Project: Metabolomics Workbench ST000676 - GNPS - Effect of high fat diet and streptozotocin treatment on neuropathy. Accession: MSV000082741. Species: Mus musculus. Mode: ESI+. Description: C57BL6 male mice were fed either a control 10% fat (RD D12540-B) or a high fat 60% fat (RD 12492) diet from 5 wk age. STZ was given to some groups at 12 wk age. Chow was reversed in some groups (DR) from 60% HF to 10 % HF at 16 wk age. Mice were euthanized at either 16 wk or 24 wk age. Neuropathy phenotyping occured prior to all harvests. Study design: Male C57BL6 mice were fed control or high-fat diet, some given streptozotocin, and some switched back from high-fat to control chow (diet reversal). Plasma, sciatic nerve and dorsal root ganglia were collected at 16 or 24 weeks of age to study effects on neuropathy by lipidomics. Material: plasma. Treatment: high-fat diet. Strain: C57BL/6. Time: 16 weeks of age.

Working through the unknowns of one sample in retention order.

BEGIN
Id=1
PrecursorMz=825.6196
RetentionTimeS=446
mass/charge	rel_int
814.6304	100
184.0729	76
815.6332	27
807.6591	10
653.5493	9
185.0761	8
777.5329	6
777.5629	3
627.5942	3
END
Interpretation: Ion formula probably C47H87NO8P+. What was isolated is the M+1 isotope of that ion.

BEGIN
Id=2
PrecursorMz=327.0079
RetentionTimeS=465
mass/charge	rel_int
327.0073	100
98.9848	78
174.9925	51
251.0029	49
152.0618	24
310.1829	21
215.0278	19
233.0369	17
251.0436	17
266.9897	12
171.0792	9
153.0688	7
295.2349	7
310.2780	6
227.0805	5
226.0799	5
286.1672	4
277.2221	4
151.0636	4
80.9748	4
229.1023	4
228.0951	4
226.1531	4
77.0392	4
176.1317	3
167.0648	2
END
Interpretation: Ion formula probably C9H19Cl3O4P+. This spectrum alone may not be enough to confirm it.

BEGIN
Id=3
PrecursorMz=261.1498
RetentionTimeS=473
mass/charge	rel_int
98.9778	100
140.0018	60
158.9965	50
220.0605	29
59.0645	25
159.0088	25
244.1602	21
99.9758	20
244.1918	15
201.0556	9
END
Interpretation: Ion formula probably C16H21O3+. May be an in-source fragment.

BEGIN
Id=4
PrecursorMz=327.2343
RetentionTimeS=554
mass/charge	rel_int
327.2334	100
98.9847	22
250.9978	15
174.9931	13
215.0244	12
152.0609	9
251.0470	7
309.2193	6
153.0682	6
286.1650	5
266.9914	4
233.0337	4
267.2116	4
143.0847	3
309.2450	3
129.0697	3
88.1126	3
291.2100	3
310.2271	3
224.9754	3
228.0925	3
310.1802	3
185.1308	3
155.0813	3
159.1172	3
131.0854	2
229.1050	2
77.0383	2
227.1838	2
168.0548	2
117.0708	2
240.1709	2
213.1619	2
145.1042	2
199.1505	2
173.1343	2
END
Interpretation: Ion formula probably C22H31O2+. This scan alone may not settle the call.

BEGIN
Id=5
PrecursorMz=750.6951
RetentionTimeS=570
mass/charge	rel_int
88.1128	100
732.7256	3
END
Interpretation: Ion formula probably C47H92NO5+. Likely class: Glycerolipids. This scan alone may not settle the call. Confidence 0.85.

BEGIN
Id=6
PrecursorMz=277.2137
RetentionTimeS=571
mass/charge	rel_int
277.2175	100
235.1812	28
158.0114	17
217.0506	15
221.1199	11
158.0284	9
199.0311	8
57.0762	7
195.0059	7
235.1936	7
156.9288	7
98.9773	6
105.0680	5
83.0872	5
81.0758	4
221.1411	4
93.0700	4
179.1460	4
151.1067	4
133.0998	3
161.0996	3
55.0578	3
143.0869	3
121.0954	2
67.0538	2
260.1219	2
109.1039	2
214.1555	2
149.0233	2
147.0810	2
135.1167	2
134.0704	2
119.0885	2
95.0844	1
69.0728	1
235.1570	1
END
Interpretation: Ion formula probably C18H29O2+. This scan alone may not settle the call.

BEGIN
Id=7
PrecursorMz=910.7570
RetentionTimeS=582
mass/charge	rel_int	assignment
910.7499	100	C57H100NO7+ (precursor)
599.5025	21	C39H67O4+
623.5044	13	C41H67O4+
575.5096	8
893.7388	7
601.5170	6	C39H69O4+
597.4937	5
893.7047	4
863.5800	2
817.5161	2
589.4712	2
831.5200	2
625.5249	2
893.6494	2
593.2564	1
597.4631	1
806.6155	1
831.5573	1
828.5725	1
615.4993	1	C39H67O5+
573.4674	1
88.1144	1
337.2919	1
337.2681	1
615.4883	1
595.4628	1
845.5675	1
806.5534	1
790.4965	1
339.2857	1
59.0601	1
893.7960	1
END
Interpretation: Ion formula probably C57H100NO7+. Likely class: Glycerolipids. This scan alone may not settle the call. Confidence 0.90.

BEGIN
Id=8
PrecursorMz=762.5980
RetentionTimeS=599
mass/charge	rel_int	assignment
762.6000	100	C42H85NO8P+ (precursor)
369.3505	33	C27H45+
184.0725	11	C5H15NO4P+
616.1762	6
745.7781	4
680.6146	2
685.4001	1
745.4921	1
702.3026	1
243.2094	1
185.0764	1
744.6533	1
614.2150	1
413.2671	1
579.5076	1
215.1764	1
615.1910	1
END
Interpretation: Probably PC 34:0, C42H84NO8P, as [M+H]+. Confidence 0.78.

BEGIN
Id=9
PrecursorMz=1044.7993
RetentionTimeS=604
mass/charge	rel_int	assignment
1044.7938	100	C69H106NO6+ (precursor)
926.7313	19
699.5343	5	C47H71O4+
1027.7347	5
925.7313	4	C61H97O6+
699.5699	4	C48H75O3+
900.6882	3	C61H90NO4+
899.6959	3	C62H91O4+
697.5016	3	C50H65O2+
949.6373	3
1027.6836	2
1009.6785	2
899.6641	2
699.5063	2
975.7144	2
901.7736	2	C64H101O2+
697.5292	1
1000.7445	1	C66H98NO6+
985.7544	1
949.5991	1
1009.7861	1
251.1526	1
976.7286	1
968.6556	1
928.7202	1	C63H94NO4+
900.7397	1
875.6956	1	C60H91O4+
313.2526	1
292.2369	1
984.6699	1
963.6339	1
902.7245	1
END
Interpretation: Ion formula probably C69H106NO6+.

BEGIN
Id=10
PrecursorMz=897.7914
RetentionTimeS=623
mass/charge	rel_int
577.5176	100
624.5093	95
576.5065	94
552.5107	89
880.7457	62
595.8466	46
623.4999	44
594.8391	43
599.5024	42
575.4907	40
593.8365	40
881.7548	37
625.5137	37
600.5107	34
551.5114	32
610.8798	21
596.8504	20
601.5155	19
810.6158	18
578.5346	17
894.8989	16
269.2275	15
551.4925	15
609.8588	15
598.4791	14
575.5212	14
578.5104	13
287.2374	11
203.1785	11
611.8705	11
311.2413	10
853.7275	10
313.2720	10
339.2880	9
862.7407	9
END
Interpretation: Ion formula probably C58H105O6+.

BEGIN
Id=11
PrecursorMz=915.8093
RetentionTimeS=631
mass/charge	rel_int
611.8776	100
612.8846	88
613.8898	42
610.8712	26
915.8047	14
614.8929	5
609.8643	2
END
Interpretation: Ion formula probably C57H107N2O6+. Another ion of the same compound would help confirm this. Much of the strong signal is not assigned to this ion.

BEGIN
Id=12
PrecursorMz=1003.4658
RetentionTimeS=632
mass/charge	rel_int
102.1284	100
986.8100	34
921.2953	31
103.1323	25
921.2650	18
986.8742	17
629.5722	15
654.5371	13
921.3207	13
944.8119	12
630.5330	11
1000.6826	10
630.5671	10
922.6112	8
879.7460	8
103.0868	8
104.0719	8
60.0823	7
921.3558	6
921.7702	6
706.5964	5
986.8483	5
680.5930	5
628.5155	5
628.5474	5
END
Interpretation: By mass alone: 103.0868 C4H11N2O+, 102.1284 C6H16N+. No confident formula. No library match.

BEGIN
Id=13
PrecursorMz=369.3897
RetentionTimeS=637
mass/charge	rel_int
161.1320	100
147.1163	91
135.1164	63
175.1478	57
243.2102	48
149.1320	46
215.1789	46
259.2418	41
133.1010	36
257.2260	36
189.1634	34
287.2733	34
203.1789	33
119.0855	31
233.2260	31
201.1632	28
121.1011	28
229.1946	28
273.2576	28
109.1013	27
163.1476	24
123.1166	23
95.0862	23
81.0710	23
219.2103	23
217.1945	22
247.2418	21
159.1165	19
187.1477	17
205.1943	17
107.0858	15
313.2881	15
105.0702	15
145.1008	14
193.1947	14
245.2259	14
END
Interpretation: By mass alone: 159.1165 C12H15+, 145.1008 C11H13+, 135.1164 C10H15+, 133.1010 C10H13+, 123.1166 C9H15+, 121.1011 C9H13+, 119.0855 C9H11+, 109.1013 C8H13+, 107.0858 C8H11+, 105.0702 C8H9+, 95.0862 C7H11+, 81.0710 C6H9+. No confident formula. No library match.

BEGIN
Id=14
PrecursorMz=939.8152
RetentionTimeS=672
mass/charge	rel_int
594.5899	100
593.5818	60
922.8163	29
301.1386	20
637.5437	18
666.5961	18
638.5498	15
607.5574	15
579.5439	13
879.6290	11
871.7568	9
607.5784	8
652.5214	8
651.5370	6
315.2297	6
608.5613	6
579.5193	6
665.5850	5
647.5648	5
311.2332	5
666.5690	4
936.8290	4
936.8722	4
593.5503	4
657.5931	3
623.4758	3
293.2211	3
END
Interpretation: Ion formula probably C59H107N2O6+. Another ion of the same compound would help confirm this.

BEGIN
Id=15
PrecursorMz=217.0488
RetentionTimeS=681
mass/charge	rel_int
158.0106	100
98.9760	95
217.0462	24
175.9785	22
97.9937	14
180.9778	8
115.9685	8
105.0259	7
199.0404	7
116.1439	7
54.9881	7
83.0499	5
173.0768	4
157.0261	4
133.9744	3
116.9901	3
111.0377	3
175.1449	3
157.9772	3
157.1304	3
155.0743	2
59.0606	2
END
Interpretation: Reads as calcium adduct ion (CaC4H14N2O4Na+). Confidence 0.58.
